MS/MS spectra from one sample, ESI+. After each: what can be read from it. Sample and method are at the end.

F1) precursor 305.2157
288.2071 [0.22]
287.2044 [1.00] <C16H31O2S+ (loss of H2O)>
255.9914 [0.09]
83.0853 [0.07] <C6H11+>
69.0687 [0.04]
Annotation: Ion formula probably C16H33O3S+. Elutes at 9.9 min.

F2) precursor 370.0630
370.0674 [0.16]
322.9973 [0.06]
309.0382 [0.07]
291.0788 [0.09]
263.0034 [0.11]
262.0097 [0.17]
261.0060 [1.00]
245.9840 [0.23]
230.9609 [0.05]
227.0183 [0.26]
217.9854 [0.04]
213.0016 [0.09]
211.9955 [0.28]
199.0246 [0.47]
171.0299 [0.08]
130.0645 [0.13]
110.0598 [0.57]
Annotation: Fragments with one fitting formula: 130.0645 C9H8N+, 110.0598 C6H8NO+. Elutes at 6.4 min.

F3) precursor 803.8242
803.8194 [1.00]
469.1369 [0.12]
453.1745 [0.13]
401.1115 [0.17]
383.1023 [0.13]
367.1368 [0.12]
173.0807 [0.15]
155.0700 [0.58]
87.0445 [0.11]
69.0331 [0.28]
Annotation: Fragments with one fitting formula: 173.0807 C8H13O4+, 155.0700 C8H11O3+, 87.0445 C4H7O2+, 69.0331 C4H5O+. Elutes at 14.0 min.

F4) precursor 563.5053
563.5015 [1.00] <precursor>
135.1173 [0.05] <C10H15+>
121.1015 [0.06] <C9H13+>
109.1011 [0.09] <C8H13+>
97.1005 [0.06] <C7H13+>
95.0853 [0.16] <C7H11+>
83.0856 [0.06] <C6H11+>
81.0702 [0.11] <C6H9+>
69.0701 [0.05] <C5H9+>
Annotation: Ion formula probably C36H67O4+. Elutes at 17.2 min.

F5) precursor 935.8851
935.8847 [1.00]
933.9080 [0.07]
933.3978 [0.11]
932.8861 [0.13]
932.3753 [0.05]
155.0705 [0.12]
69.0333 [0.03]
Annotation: Fragments with one fitting formula: 155.0705 C8H11O3+, 69.0333 C4H5O+. Elutes at 14.8 min.

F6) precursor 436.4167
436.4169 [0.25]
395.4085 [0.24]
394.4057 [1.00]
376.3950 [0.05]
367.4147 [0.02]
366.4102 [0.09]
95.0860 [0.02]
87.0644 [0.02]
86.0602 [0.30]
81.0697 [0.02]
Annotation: Ion formula probably C28H54NO2+. This ion alone may not settle the call. Elutes at 19.7 min.

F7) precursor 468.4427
468.4406 [1.00] <precursor>
369.3535 [0.07]
368.3529 [0.30] <C23H46NO2+ (loss of C6H12O)>
312.2979 [0.10]
311.2942 [0.46] <C20H39O2+ (loss of C9H19NO)>
123.1169 [0.04] <C9H15+>
102.0915 [0.26] <C5H12NO+>
95.0852 [0.03] <C7H11+>
85.0647 [0.06] <C5H9O+>
84.0802 [0.04] <C5H10N+>
Annotation: [M+H]+ of C29H57NO3; a weak lead is CCCCCCCCCCCCCCCCCC(=O)OCCN1C(C)(C)CC(O)CC1(C)C or something close to it. Likely class: Fatty Acyls. Elutes at 16.9 min.
Candidates for C29H57NO3 [M+H]+, with the chance of each: CCCCCCCCCCCCCCCCCC(=O)OCCN1C(C)(C)CC(O)CC1(C)C 0.60 | none of these 0.40

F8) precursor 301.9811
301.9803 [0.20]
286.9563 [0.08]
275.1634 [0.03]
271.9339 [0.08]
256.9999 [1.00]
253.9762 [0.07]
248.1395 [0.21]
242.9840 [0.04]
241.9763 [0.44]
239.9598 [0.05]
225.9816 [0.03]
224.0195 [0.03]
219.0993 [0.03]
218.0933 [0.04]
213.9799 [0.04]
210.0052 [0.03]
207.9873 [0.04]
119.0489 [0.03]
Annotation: Formula candidates: C12H10Cl2NO2S+ 0.66. The first would be C12H9Cl2NO2S as [M+H]+. Assuming C12H10Cl2NO2S+: fragments: 271.9339 C10H4Cl2NO2S+, 253.9762 C11H6Cl2NO2+, 241.9763 C10H6Cl2NO2+. Elutes at 8.6 min.

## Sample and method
Organism or sample type: Burkholderia
MS platform: impact
Run details: extract: ethyl acetate; genotype: wild type; medium: LB; strain: Burkholderia cenocepacia J2315
Dataset: Burkholderia trimethoprim LB
Tags: Burkholderia, Trimethoprim
Repository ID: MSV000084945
